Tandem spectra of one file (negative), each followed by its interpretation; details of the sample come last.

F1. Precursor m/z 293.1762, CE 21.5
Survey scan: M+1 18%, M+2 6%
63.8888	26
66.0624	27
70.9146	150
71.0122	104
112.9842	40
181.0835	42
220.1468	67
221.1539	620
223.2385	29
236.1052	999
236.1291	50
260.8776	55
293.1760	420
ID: Ion formula C17H25O4-; adduct and structure open. This scan alone may not settle the call. Confidence 0.97. Retention 15.7 min.

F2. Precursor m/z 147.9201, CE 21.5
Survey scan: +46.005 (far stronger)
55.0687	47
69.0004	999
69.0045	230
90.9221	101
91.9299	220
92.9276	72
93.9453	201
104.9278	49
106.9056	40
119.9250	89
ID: Likely inorganic or metal-containing ion. This scan alone may not settle the call. Confidence 0.78. Retention 15.7 min.

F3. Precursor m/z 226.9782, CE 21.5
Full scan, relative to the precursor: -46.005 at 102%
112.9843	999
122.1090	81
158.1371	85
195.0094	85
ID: Likely inorganic or metal-containing ion. This scan alone may not settle the call. Confidence 0.78. Retention 15.7 min.

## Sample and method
Organism or sample type: Solanum lycopersicum
MS platform: Thermo Q Exactive Plus Orbitrap
Study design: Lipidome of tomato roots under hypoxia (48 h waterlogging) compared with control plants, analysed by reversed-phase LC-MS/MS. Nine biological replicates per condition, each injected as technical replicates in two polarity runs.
Sample: strain: Moneymaker; material: roots; treatment: hypoxia (48 h waterlogging); extract: isopropanol/chloroform/methanol lipid extraction; method: C30 reversed phase, negative mode
Dataset: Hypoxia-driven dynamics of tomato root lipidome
